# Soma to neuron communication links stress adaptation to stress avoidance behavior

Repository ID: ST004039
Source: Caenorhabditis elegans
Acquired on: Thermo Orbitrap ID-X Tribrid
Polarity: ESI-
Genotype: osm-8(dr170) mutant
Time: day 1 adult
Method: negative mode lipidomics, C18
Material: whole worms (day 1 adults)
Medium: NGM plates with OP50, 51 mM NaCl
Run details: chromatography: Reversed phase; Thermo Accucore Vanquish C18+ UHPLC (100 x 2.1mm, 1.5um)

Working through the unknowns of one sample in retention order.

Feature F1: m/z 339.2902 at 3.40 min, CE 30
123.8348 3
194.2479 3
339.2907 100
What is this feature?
Ion formula probably C21H39O3-. This scan alone may not settle the call.

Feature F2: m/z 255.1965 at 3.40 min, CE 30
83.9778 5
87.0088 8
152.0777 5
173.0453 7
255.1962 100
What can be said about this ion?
Ion formula probably C15H27O3-. The spectrum may be mixed.

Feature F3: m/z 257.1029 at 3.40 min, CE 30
58.9963 32
59.0140 46 C2H3O2-
87.0086 38 C3H3O3-
137.0611 37 C8H9O2-
153.0919 54 C9H13O2-
213.1528 37
239.1631 48
257.1037 100 C12H17O6- precursor
Identity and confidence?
Ion formula probably C12H17O6-. The spectrum may be mixed.

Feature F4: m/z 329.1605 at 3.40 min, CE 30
59.0138 100 C2H3O2-
87.0087 30 C3H3O3-
143.0722 29 C7H11O3-
311.2223 22
329.1616 70 C16H25O7- precursor
Identity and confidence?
Ion formula probably C16H25O7-. This scan alone may not settle the call. The spectrum may be mixed.

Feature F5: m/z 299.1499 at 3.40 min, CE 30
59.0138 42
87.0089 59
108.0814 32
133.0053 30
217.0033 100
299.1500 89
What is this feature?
Ion formula probably C15H23O6-. Another ion of the same compound would help confirm this. The spectrum may be mixed.

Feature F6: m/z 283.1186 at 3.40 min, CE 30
57.0345 71 C3H5O-
60.0897 49
64.0715 65
83.0499 82 C5H7O-
99.0450 100 C5H7O2-
239.1672 53
Best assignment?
Composition C14H19O6-; not identified further. This scan alone may not settle the call. The spectrum may be mixed.

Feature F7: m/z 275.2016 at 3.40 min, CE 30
59.0140 100 C2H3O2-
99.0455 35 C5H7O2-
106.0912 26
126.0567 26
143.0718 28
275.2004 27 C18H27O2- precursor
What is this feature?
Ion formula probably C18H27O2-. The spectrum may be mixed.

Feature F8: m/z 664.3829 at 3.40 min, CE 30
101.0168 23
101.0239 93 C4H5O3-
109.0662 43 C7H9O-
115.0398 89 C5H7O3-
171.0660 31 C8H11O4-
281.2470 100
537.2521 18
590.3499 24
Best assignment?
Ion formula probably C32H59NO11P-. This scan alone may not settle the call.

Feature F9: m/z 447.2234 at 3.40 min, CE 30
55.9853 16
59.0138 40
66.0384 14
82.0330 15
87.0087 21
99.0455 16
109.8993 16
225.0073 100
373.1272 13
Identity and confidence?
Ion formula probably C21H35O10-. This scan alone may not settle the call. Much of the strong signal is not assigned to this ion. The spectrum may be mixed.

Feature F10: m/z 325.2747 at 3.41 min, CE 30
87.0090 18 C3H3O3-
113.9348 18
182.0878 18
281.2493 21 C18H33O2- (loss of C2H4O)
325.2768 100 C20H37O3- precursor
What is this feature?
Ion formula probably C20H37O3-. The spectrum may be mixed.

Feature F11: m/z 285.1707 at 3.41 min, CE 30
59.0139 100 C2H3O2-
87.0087 51 C3H3O3-
267.1974 55
285.1721 46 C15H25O5- precursor
Annotation?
Ion formula probably C15H25O5-. The spectrum may be mixed.

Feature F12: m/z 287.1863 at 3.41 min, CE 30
59.0139 100 C2H3O2-
87.0086 10 C3H3O3-
87.0453 10 C4H7O2-
97.0657 7 C6H9O-
113.0605 10 C6H9O2-
143.0726 7
145.0508 7 C6H9O4-
203.9716 8
211.2491 7
227.9737 18
Annotation?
Ion formula probably C15H27O5-. This scan alone may not settle the call. The spectrum may be mixed.

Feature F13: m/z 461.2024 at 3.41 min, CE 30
59.0138 100 C2H3O2-
97.0661 31 C6H9O-
162.2121 18
203.1522 16
254.1891 18
What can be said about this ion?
Composition C21H33O11-; not identified further. This scan alone may not settle the call. The spectrum may be mixed.

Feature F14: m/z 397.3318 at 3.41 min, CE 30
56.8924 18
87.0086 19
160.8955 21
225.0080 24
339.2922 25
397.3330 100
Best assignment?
Ion formula probably C24H45O4-. The spectrum may be mixed.

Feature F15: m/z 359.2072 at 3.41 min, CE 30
59.0138 100 C2H3O2-
87.0092 15 C3H3O3-
89.0249 13 C3H5O3-
123.0372 12
129.0551 12 C6H9O3-
What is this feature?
Ion formula probably C18H31O7-. The spectrum may be mixed.

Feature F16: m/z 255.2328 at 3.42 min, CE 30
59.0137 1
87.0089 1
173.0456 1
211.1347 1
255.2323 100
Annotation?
Ion formula probably C16H31O2-. Possibly formed in the source.

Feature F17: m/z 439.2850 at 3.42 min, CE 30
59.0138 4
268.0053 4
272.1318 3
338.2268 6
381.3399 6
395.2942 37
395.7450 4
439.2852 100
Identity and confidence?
C28H39O4-; most likely C28H40O4 as [M-H]-. No structure assigned.

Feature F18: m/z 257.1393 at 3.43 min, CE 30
57.0346 42 C3H5O-
73.0294 33 C3H5O2-
87.0088 42 C3H3O3-
153.0922 66 C9H13O2-
155.0719 41 C8H11O3-
197.0822 47 C10H13O4- (loss of C3H8O)
207.7650 26
257.1396 100 C13H21O5- precursor
What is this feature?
Composition C13H21O5-; not identified further. This scan alone may not settle the call. The spectrum may be mixed.

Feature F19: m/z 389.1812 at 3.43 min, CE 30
59.0138 100 C2H3O2-
89.0956 7
113.0611 10 C6H9O2-
329.1581 7
What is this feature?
Ion formula probably C18H29O9-. The spectrum may be mixed.
